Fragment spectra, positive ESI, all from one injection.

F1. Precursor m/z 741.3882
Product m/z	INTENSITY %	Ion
741.3922	100	precursor
512.2875	5
485.2946	5
484.2914	18
399.2032	5
366.2214	4
365.2183	21
338.2267	6
337.2232	34	C17H29N4O3+
302.1500	8	C16H20N3O3+
285.1962	4	C18H25N2O+
252.1341	12	C12H18N3O3+
245.1288	8	C14H17N2O2+
240.1704	7	C12H22N3O2+
231.1167	5
230.1133	53	C9H16N3O4+
217.1333	13	C13H17N2O+
211.1436	5	C11H19N2O2+
183.1489	17	C10H19N2O+
155.0813	20	C7H11N2O2+
120.0805	6	C8H10N+
70.0646	13	C4H8N+
-> C36H53N8O9+; most likely C36H52N8O9 as [M+H]+. No structure assigned. tR 300 s.
Ranked candidates for C36H52N8O9 [M+H]+: CCC(C)C(NC(=O)C1CCCN1C(=O)CNC(=O)C1CCCN1C(=O)C(N)Cc1ccccc1)C(=O)N1CCCC1C(=O)NC(CC(N)=O)C(=O)O 0.47 | none of these 0.53

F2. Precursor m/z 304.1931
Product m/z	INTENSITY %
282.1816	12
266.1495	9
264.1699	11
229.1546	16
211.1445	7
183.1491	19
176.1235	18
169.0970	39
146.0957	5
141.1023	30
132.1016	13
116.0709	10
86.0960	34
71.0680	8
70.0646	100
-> By mass alone: 132.1016 C6H14NO2+, 116.0709 C5H10NO2+, 86.0960 C5H12N+, 70.0646 C4H8N+. Often a marker: 86.0960 (leucine or isoleucine immonium), 70.0646 (proline immonium); isomers are possible. tR 311 s.

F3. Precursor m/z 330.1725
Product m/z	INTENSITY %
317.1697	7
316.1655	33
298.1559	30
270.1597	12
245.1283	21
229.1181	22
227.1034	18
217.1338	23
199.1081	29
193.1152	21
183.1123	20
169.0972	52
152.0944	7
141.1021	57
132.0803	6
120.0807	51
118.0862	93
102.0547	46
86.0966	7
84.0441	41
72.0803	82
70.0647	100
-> By mass alone: 132.0803 C9H10N+, 120.0807 C8H10N+, 118.0862 C5H12NO2+, 102.0547 C4H8NO2+, 86.0966 C5H12N+, 84.0441 C4H6NO+, 72.0803 C4H10N+, 70.0647 C4H8N+. Often a marker: 120.0807 (phenylalanine immonium), 84.0441 (glutamate or glutamine fragment), 70.0647 (proline immonium); isomers are possible. Formula candidates: C16H28NO4S+ (44% of fragment height). tR 314 s.

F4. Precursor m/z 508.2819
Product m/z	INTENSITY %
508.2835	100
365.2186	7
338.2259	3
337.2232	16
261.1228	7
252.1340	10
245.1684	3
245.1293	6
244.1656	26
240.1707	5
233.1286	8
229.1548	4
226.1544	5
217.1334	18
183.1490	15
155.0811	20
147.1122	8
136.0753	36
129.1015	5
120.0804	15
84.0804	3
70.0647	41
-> By mass alone: 155.0811 C7H11N2O2+, 147.1122 C6H15N2O2+, 136.0753 C8H10NO+, 120.0804 C8H10N+, 84.0804 C5H10N+, 70.0647 C4H8N+. Often a marker: 136.0753 (tyrosine immonium), 120.0804 (phenylalanine immonium), 70.0647 (proline immonium); isomers are possible. Formula candidates: C26H42N3O5S+ (87% of fragment height). tR 316 s.

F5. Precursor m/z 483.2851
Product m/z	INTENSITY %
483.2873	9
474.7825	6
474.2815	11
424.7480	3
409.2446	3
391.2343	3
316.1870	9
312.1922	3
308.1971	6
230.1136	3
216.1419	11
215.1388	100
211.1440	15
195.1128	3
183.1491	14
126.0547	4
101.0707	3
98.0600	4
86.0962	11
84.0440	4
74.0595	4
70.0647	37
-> By mass alone: 86.0962 C5H12N+, 70.0647 C4H8N+. Often a marker: 70.0647 (proline immonium); isomers are possible. tR 319 s.

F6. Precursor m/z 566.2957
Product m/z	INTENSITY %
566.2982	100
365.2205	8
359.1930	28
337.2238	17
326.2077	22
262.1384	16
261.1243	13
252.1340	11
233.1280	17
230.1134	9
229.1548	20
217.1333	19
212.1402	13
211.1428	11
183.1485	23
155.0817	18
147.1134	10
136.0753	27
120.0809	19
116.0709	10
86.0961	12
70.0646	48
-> By mass alone: 155.0817 C7H11N2O2+, 136.0753 C8H10NO+, 120.0809 C8H10N+, 116.0709 C5H10NO2+, 86.0961 C5H12N+, 70.0646 C4H8N+. Often a marker: 136.0753 (tyrosine immonium), 120.0809 (phenylalanine immonium), 86.0961 (leucine or isoleucine immonium); isomers are possible. tR 321 s.

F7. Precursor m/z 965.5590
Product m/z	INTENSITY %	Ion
965.5658	100	precursor
853.4832	4
852.4804	9	C39H66N9O12+
752.4362	3
751.4339	8	C35H59N8O10+
733.4246	3
650.3867	4
638.3506	7
541.2985	3
537.3028	6
522.3287	4
421.2806	6
409.2442	8
393.2860	3	C21H37N4O3+
391.2338	4
331.1610	3	C13H23N4O6+
316.1865	4	C14H26N3O5+
308.1967	16	C16H26N3O3+
215.1389	9	C10H19N2O3+
211.1439	19	C11H19N2O2+
183.1489	12	C10H19N2O+
70.0648	5	C4H8N+
-> Tentatively CCC(C)C(N)C(=O)N1CCCC1C(=O)N1CCCC1C(=O)NC(CC(C)C)C(=O)NC(C(=O)NC(CCC(N)=O)C(=O)NC(C(=O)N1CCCC1C(=O)NC(C(=O)O)C(C)C)C(C)O)C(C)O or a related isomer (C45H76N10O13, [M+H]+). Likely class: Polypeptides. tR 324 s.
Ranked candidates for C45H76N10O13 [M+H]+: CCC(C)C(N)C(=O)N1CCCC1C(=O)N1CCCC1C(=O)NC(CC(C)C)C(=O)NC(C(=O)NC(CCC(N)=O)C(=O)NC(C(=O)N1CCCC1C(=O)NC(C(=O)O)C(C)C)C(C)O)C(C)O 0.52 | none of these 0.48

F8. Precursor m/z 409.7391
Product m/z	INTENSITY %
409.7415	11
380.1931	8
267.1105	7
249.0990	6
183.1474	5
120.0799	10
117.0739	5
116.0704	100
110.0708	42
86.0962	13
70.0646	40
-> By mass alone: 116.0704 C5H10NO2+, 110.0708 C5H8N3+, 86.0962 C5H12N+, 70.0646 C4H8N+. Often a marker: 110.0708 (histidine immonium), 70.0646 (proline immonium); isomers are possible. tR 325 s.

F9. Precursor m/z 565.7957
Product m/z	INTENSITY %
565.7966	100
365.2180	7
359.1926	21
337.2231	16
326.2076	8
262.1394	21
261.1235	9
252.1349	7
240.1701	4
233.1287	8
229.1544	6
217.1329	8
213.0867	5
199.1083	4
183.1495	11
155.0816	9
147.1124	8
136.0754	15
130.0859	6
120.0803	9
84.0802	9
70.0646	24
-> By mass alone: 155.0816 C7H11N2O2+, 147.1124 C6H15N2O2+, 136.0754 C8H10NO+, 130.0859 C6H12NO2+, 120.0803 C8H10N+, 84.0802 C5H10N+, 70.0646 C4H8N+. Often a marker: 136.0754 (tyrosine immonium), 120.0803 (phenylalanine immonium), 84.0802 (lysine or pipecolate immonium); isomers are possible. tR 332 s.

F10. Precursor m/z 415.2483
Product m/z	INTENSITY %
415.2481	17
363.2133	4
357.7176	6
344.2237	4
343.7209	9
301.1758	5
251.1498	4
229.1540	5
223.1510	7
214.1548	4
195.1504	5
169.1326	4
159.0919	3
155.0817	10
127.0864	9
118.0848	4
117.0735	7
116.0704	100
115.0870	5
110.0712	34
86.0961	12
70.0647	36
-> By mass alone: 155.0817 C7H11N2O2+, 127.0864 C6H11N2O+, 116.0704 C5H10NO2+, 115.0870 C5H11N2O+, 110.0712 C5H8N3+, 86.0961 C5H12N+, 70.0647 C4H8N+. Often a marker: 110.0712 (histidine immonium), 70.0647 (proline immonium); isomers are possible. tR 332 s.

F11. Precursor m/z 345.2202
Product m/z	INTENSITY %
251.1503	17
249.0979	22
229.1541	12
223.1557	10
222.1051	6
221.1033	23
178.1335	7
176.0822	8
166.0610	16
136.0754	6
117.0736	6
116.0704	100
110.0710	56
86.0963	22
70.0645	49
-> By mass alone: 136.0754 C8H10NO+, 116.0704 C5H10NO2+, 110.0710 C5H8N3+, 86.0963 C5H12N+, 70.0645 C4H8N+. Often a marker: 110.0710 (histidine immonium), 86.0963 (leucine or isoleucine immonium), 70.0645 (proline immonium); isomers are possible. tR 342 s.

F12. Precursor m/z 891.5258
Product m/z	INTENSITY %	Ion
891.5285	100	precursor
567.3344	5
566.3297	17
539.3381	6
538.3343	19
454.2475	14
453.2450	59
436.2188	6
425.2502	14
408.2241	4
341.1644	4
340.1615	25
339.2025	6
327.2100	14
326.2071	82	C16H28N3O4+
243.1084	6	C9H15N4O4+
229.1544	27	C11H21N2O3+
226.1181	11	C10H16N3O3+
211.1439	8	C11H19N2O2+
183.1486	5	C10H19N2O+
101.0705	5	C4H9N2O+
70.0645	5	C4H8N+
-> Tentatively CCC(C)C(NC(=O)C(CC(N)=O)NC(=O)C(CCC(N)=O)NC(=O)C1CCCN1C(=O)C(N)CC(C)C)C(=O)N1CCCC1C(=O)N1CCCC1C(=O)NC(CC(C)C)C(=O)O or a related isomer (C42H70N10O11, [M+H]+). tR 342 s.
Ranked candidates for C42H70N10O11 [M+H]+: CCC(C)C(NC(=O)C(CC(N)=O)NC(=O)C(CCC(N)=O)NC(=O)C1CCCN1C(=O)C(N)CC(C)C)C(=O)N1CCCC1C(=O)N1CCCC1C(=O)NC(CC(C)C)C(=O)O 0.14 | none of these 0.86

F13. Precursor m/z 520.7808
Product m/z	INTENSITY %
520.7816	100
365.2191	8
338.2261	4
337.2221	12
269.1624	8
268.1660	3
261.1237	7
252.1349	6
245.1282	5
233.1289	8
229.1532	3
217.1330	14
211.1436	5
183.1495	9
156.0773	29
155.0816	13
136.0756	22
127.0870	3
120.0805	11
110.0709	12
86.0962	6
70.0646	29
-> By mass alone: 155.0816 C7H11N2O2+, 136.0756 C8H10NO+, 127.0870 C6H11N2O+, 120.0805 C8H10N+, 110.0709 C5H8N3+, 86.0962 C5H12N+, 70.0646 C4H8N+. Often a marker: 136.0756 (tyrosine immonium), 120.0805 (phenylalanine immonium), 110.0709 (histidine immonium); isomers are possible. tR 343 s.

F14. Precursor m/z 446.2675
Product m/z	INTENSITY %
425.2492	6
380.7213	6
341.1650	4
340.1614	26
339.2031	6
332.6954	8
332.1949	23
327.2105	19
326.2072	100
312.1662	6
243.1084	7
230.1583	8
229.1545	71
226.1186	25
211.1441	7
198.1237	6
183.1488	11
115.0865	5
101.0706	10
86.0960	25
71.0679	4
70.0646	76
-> By mass alone: 115.0865 C5H11N2O+, 101.0706 C4H9N2O+, 86.0960 C5H12N+, 70.0646 C4H8N+. Often a marker: 86.0960 (leucine or isoleucine immonium), 70.0646 (proline immonium); isomers are possible. tR 344 s.

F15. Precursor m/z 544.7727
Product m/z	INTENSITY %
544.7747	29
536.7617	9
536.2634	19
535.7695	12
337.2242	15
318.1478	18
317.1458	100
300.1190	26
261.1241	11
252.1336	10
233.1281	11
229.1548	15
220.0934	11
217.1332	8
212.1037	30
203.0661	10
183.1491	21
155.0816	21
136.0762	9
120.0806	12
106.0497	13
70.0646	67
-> By mass alone: 155.0816 C7H11N2O2+, 120.0806 C8H10N+, 106.0497 C3H8NO3+, 70.0646 C4H8N+. Often a marker: 70.0646 (proline immonium); isomers are possible. tR 344 s.

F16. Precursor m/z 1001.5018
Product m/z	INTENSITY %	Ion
1001.5096	100	precursor
773.4063	4
772.4031	9
744.4080	7
741.3932	4
595.3276	14
594.3248	44
577.2983	5
562.2660	4
528.2817	4
512.2864	5
505.2444	4
440.2503	4
408.1918	4
366.2213	7
365.2181	37
338.2262	5
337.2232	28	C17H29N4O3+
261.1234	7	C14H17N2O3+
252.1342	5	C12H18N3O3+
233.1284	5	C13H17N2O2+
230.1134	19	C9H16N3O4+
-> Tentatively CCC(C)C(NC(=O)C1CCCN1C(=O)CNC(=O)C1CCCN1C(=O)C(Cc1ccccc1)NC(=O)C1CCCN1C(=O)C(N)Cc1ccc(O)cc1)C(=O)N1CCCC1C(=O)NC(CC(N)=O)C(=O)O or a related isomer (C50H68N10O12, [M+H]+). tR 346 s.
Ranked candidates for C50H68N10O12 [M+H]+: CCC(C)C(NC(=O)C1CCCN1C(=O)CNC(=O)C1CCCN1C(=O)C(Cc1ccccc1)NC(=O)C1CCCN1C(=O)C(N)Cc1ccc(O)cc1)C(=O)N1CCCC1C(=O)NC(CC(N)=O)C(=O)O 0.38 | none of these 0.62

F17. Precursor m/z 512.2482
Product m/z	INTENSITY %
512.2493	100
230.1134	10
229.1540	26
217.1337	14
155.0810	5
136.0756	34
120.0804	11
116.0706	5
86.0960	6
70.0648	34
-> By mass alone: 155.0810 C7H11N2O2+, 136.0756 C8H10NO+, 120.0804 C8H10N+, 116.0706 C5H10NO2+, 86.0960 C5H12N+, 70.0648 C4H8N+. Often a marker: 136.0756 (tyrosine immonium), 120.0804 (phenylalanine immonium), 86.0960 (leucine or isoleucine immonium); isomers are possible. Formula candidates: C26H34N5O6+ (100% of fragment height). tR 347 s.

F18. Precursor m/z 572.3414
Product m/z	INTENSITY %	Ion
572.3430	100	precursor
474.2778	4
473.2756	18	C25H37N4O5+
377.2267	3
376.2231	19	C20H30N3O4+
360.1917	6	C19H26N3O4+
279.1706	16	C15H23N2O3+
263.1381	3	C14H19N2O3+
245.1291	18	C14H17N2O2+
229.1548	4	C11H21N2O3+
218.1372	4
217.1333	29	C13H17N2O+
197.1284	25	C10H17N2O2+
195.1128	6	C10H15N2O2+
169.1337	23	C9H17N2O+
167.1170	3	C9H15N2O+
126.0548	14	C6H8NO2+
120.0806	19	C8H10N+
98.0602	10	C5H8NO+
72.0803	5	C4H10N+
71.0679	2
70.0648	48	C4H8N+
-> Tentatively CC(C)CC(NC(=O)C(Cc1ccccc1)NC(=O)C1CCCN1C(=O)C1CCCN1C(=O)C(N)C(C)C)C(=O)O or a related isomer (C30H45N5O6, [M+H]+). tR 356 s.
Ranked candidates for C30H45N5O6 [M+H]+: CC(C)CC(NC(=O)C(Cc1ccccc1)NC(=O)C1CCCN1C(=O)C1CCCN1C(=O)C(N)C(C)C)C(=O)O 0.62 | none of these 0.38

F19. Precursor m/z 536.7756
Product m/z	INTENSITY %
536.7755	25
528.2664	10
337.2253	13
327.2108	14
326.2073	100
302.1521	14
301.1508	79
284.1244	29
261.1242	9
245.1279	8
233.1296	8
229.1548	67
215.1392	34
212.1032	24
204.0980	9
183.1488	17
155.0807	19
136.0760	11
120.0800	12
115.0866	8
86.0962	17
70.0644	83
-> By mass alone: 136.0760 C8H10NO+, 115.0866 C5H11N2O+, 86.0962 C5H12N+. Often a marker: 86.0962 (leucine or isoleucine immonium); isomers are possible. tR 360 s.

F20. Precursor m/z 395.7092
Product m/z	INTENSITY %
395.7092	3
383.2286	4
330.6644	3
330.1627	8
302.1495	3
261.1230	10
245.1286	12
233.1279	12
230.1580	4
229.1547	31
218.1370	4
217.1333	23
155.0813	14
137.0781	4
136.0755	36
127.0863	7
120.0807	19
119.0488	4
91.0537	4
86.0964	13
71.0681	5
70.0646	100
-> By mass alone: 155.0813 C7H11N2O2+, 136.0755 C8H10NO+, 127.0863 C6H11N2O+, 120.0807 C8H10N+, 86.0964 C5H12N+, 70.0646 C4H8N+. Often a marker: 136.0755 (tyrosine immonium), 120.0807 (phenylalanine immonium), 70.0646 (proline immonium); isomers are possible. tR 371 s.

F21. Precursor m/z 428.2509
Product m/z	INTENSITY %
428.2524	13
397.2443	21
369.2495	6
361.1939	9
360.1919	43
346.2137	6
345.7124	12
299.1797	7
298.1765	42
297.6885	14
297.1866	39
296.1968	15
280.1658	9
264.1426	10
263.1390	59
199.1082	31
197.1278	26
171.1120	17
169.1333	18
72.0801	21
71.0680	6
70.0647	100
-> By mass alone: 169.1333 C9H17N2O+, 70.0647 C4H8N+. Often a marker: 70.0647 (proline immonium); isomers are possible. tR 373 s.

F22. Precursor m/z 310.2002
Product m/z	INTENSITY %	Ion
295.1069	11
294.2059	5
291.0752	12
264.0860	8
263.0814	35
207.0911	7
206.0840	10
188.0710	5
183.0669	4
156.0803	17	C11H10N+
129.1462	11
128.1437	100	C8H18N+
108.0450	7	C6H6NO+
-> Best ion formula, uncertain: C17H28NO4+. tR 380 s.

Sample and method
Organism or sample type: Burkholderia thailandensis
Acquired on: impact II
Material: bacterial culture extract
MassIVE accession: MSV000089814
